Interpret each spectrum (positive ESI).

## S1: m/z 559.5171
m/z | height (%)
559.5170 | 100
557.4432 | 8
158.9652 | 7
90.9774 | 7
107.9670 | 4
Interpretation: Likely inorganic or metal-containing ion. Retention 719 s.

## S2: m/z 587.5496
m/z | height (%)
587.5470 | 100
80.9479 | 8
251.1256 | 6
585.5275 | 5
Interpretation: Likely inorganic or metal-containing ion. A better scan would help confirm this. Retention 692 s.

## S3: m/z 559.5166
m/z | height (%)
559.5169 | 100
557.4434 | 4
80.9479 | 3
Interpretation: Likely inorganic or metal-containing ion. A better scan would help confirm this. Retention 684 s.

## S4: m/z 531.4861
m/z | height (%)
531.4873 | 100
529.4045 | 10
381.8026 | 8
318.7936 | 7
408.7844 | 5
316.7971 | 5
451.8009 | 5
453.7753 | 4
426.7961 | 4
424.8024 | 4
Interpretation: Composition C32H64N2NaO2+; not identified further. Another ion of the same compound would help confirm this. Retention 641 s.

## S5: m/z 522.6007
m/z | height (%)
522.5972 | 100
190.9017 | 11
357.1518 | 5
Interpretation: Ion formula probably C36H76N+. A better scan would help confirm this. Retention 607 s.

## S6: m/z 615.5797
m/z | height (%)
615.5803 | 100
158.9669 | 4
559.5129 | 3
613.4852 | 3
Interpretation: Likely inorganic or metal-containing ion. A better scan would help confirm this. Retention 708 s.

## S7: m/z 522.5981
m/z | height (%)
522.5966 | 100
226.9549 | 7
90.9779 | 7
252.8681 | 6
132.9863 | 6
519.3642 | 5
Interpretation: Ion formula probably C36H76N+. Retention 717 s.

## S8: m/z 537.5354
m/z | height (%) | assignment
282.2797 | 100 | C18H36NO+
318.7908 | 20 | 
283.2804 | 18 | 
281.2970 | 17 | C18H37N2+
363.7840 | 14 | 
426.7927 | 13 | 
299.3066 | 11 | C18H39N2O+
381.7991 | 11 | 
336.8023 | 9 | 
363.1730 | 8 | 
Interpretation: Tentatively N-[2-(hexadecanoylamino)ethyl]hexadecanamide, CCCCCCCCCCCCCCCC(=O)NCCNC(=O)CCCCCCCCCCCCCCC or a related isomer (C34H68N2O2, [M+H]+). Class: Fatty Acyls. Retention 661 s.
Structure candidates for C34H68N2O2 [M+H]+, most likely first: N-[2-(hexadecanoylamino)ethyl]hexadecanamide, CCCCCCCCCCCCCCCC(=O)NCCNC(=O)CCCCCCCCCCCCCCC, p=0.63; other, p=0.37

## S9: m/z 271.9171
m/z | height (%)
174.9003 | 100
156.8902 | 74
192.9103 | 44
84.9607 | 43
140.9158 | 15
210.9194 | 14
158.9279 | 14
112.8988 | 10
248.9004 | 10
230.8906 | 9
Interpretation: Likely inorganic or metal-containing ion. Retention 741 s.

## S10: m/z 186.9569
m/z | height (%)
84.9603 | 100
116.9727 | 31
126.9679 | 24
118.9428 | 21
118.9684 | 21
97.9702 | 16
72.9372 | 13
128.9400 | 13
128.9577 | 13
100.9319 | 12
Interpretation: Likely inorganic or metal-containing ion. Retention 743 s.

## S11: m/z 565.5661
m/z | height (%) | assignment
310.3106 | 100 | C20H40NO+
282.2792 | 76 | C18H36NO+
327.3367 | 32 | C20H43N2O+
299.3055 | 24 | C18H39N2O+
283.2807 | 21 | 
281.2943 | 19 | C18H37N2+
311.3148 | 18 | 
309.3262 | 13 | C20H41N2+
565.5635 | 10 | C36H73N2O2+ precursor
300.3127 | 7 | 
Interpretation: Likely N-[2-(hexadecanoylamino)ethyl]octadecanamide, CCCCCCCCCCCCCCCCCC(=O)NCCNC(=O)CCCCCCCCCCCCCCC or a close isomer (C36H72N2O2, [M+H]+). Class: Fatty Acyls. Retention 627 s.
Structure candidates for C36H72N2O2 [M+H]+, most likely first: N-[2-(hexadecanoylamino)ethyl]octadecanamide, CCCCCCCCCCCCCCCCCC(=O)NCCNC(=O)CCCCCCCCCCCCCCC, p=0.73; other, p=0.27

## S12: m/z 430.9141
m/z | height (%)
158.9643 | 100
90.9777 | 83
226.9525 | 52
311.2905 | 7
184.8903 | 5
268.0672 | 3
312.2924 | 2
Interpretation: Probably not a sample metabolite as such: salt cluster ion, C6H6O12Na7+. Retention 729 s.

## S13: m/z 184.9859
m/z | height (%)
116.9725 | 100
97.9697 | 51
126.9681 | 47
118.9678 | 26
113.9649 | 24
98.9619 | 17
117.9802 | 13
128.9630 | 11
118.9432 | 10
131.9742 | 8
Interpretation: Likely inorganic or metal-containing ion. Retention 735 s.

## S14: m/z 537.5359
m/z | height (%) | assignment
282.2804 | 100 | C18H36NO+
299.3057 | 18 | C18H39N2O+
283.2853 | 17 | 
281.2956 | 15 | C18H37N2+
363.7877 | 11 | 
318.7902 | 10 | 
453.7860 | 9 | 
408.7867 | 9 | 
336.8036 | 9 | 
300.3103 | 7 | 
Interpretation: Tentatively N-[2-(hexadecanoylamino)ethyl]hexadecanamide, CCCCCCCCCCCCCCCC(=O)NCCNC(=O)CCCCCCCCCCCCCCC or a related isomer (C34H68N2O2, [M+H]+). Class: Fatty Acyls. A better scan would help confirm this. Retention 631 s.
Structure candidates for C34H68N2O2 [M+H]+, most likely first: N-[2-(hexadecanoylamino)ethyl]hexadecanamide, CCCCCCCCCCCCCCCC(=O)NCCNC(=O)CCCCCCCCCCCCCCC, p=0.68; other, p=0.32

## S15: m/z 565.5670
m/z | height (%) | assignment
282.2798 | 100 | C18H36NO+
310.3114 | 98 | C20H40NO+
299.3060 | 23 | C18H39N2O+
311.3145 | 22 | 
327.3373 | 20 | C20H43N2O+
281.2964 | 19 | C18H37N2+
283.2832 | 19 | 
309.3273 | 18 | C20H41N2+
565.5677 | 7 | C36H73N2O2+ precursor
328.3404 | 6 | 
Interpretation: Likely N-[2-(hexadecanoylamino)ethyl]octadecanamide, CCCCCCCCCCCCCCCCCC(=O)NCCNC(=O)CCCCCCCCCCCCCCC or a close isomer (C36H72N2O2, [M+H]+). Class: Fatty Acyls. Retention 593 s.
Structure candidates for C36H72N2O2 [M+H]+, most likely first: N-[2-(hexadecanoylamino)ethyl]octadecanamide, CCCCCCCCCCCCCCCCCC(=O)NCCNC(=O)CCCCCCCCCCCCCCC, p=0.73; other, p=0.27

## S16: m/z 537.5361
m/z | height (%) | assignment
282.2801 | 100 | C18H36NO+
283.2834 | 21 | 
299.3057 | 20 | C18H39N2O+
281.2959 | 18 | C18H37N2+
300.3084 | 4 | 
284.2859 | 2 | 
537.5355 | 2 | C34H69N2O2+ precursor
Interpretation: Tentatively N-[2-(hexadecanoylamino)ethyl]hexadecanamide, CCCCCCCCCCCCCCCC(=O)NCCNC(=O)CCCCCCCCCCCCCCC or a related isomer (C34H68N2O2, [M+H]+). Class: Fatty Acyls. Retention 689 s.
Structure candidates for C34H68N2O2 [M+H]+, most likely first: N-[2-(hexadecanoylamino)ethyl]hexadecanamide, CCCCCCCCCCCCCCCC(=O)NCCNC(=O)CCCCCCCCCCCCCCC, p=0.68; other, p=0.32

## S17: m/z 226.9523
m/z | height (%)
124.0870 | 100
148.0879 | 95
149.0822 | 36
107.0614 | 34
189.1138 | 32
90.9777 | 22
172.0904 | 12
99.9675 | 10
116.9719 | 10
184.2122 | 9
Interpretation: Likely inorganic or metal-containing ion. A better scan would help confirm this. Retention 730 s.

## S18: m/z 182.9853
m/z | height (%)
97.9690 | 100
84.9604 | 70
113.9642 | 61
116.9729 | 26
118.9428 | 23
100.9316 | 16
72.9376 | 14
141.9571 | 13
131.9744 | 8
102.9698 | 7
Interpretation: Likely inorganic or metal-containing ion. Retention 744 s.

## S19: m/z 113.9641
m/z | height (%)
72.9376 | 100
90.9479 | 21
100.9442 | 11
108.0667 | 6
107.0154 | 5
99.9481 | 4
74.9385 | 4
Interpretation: Likely inorganic or metal-containing ion. Retention 737 s.

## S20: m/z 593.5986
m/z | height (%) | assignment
310.3111 | 100 | C20H40NO+
309.3264 | 22 | C20H41N2+
327.3357 | 21 | C20H43N2O+
311.3113 | 20 | 
328.3503 | 6 | 
593.5944 | 5 | C38H77N2O2+ precursor
312.3253 | 4 | C20H42NO+
591.4081 | 3 | 
310.2169 | 3 | 
184.8868 | 3 | 
Interpretation: Likely CCCCCCCCCCCCCCCCCC(=O)NCCNC(=O)CCCCCCCCCCCCCCCCC or a close isomer (C38H76N2O2, [M+H]+). Class: Fatty Acyls. Retention 712 s.
Structure candidates for C38H76N2O2 [M+H]+, most likely first: CCCCCCCCCCCCCCCCCC(=O)NCCNC(=O)CCCCCCCCCCCCCCCCC, p=0.75; other, p=0.25

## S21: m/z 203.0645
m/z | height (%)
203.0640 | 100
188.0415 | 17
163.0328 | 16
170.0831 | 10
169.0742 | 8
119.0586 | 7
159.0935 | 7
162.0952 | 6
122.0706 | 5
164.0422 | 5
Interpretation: Composition C11H11N2S+; not identified further. A better scan would help confirm this. Retention 728 s.

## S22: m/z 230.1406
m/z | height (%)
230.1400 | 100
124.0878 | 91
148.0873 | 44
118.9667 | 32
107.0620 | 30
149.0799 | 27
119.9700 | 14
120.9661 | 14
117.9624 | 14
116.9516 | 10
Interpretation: Ion formula probably C12H16N5+. A better scan would help confirm this. Retention 733 s.

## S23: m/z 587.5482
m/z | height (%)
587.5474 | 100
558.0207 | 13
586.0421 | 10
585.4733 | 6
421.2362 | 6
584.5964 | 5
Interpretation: Composition C36H72N2NaO2+; not identified further. Another ion of the same compound would help confirm this. Retention 622 s.

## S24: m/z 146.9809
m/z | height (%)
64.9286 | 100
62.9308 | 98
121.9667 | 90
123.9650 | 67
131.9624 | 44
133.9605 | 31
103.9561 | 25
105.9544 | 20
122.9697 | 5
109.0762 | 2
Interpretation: Likely inorganic or metal-containing ion. Retention 728 s.

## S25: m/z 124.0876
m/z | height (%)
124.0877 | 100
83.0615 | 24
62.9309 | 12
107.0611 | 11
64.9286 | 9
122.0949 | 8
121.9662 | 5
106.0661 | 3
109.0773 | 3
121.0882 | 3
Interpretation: Composition C6H10N3+; not identified further. Retention 729 s.

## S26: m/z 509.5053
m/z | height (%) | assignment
254.2489 | 100 | C16H32NO+
282.2794 | 97 | C18H36NO+
226.2181 | 18 | C14H28NO+
255.2521 | 15 | 
283.2832 | 15 | 
299.3065 | 15 | C18H39N2O+
310.3117 | 15 | C20H40NO+ (C12H25NO lost)
253.2645 | 14 | C16H33N2+
271.2733 | 14 | C16H35N2O+
281.2971 | 14 | C18H37N2+
Interpretation: Tentatively N-[2-(tetradecanoylamino)ethyl]hexadecanamide, CCCCCCCCCCCCCCCC(=O)NCCNC(=O)CCCCCCCCCCCCC or a related isomer (C32H64N2O2, [M+H]+). Class: Fatty Acyls. Retention 639 s.
Structure candidates for C32H64N2O2 [M+H]+, most likely first: N-[2-(tetradecanoylamino)ethyl]hexadecanamide, CCCCCCCCCCCCCCCC(=O)NCCNC(=O)CCCCCCCCCCCCC, p=0.50; other, p=0.50

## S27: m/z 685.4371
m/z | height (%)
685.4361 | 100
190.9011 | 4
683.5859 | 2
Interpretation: Composition C42H63NaO4P+; not identified further. Another ion of the same compound would help confirm this. Retention 673 s.

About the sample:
Source: Acinonyx jubatus
Instrument: maXis
Material: feces
Treatment: beef-only diet
Method: C18 UHPLC, maXis Q-TOF, positive mode
Extract: 50% methanol
Dataset: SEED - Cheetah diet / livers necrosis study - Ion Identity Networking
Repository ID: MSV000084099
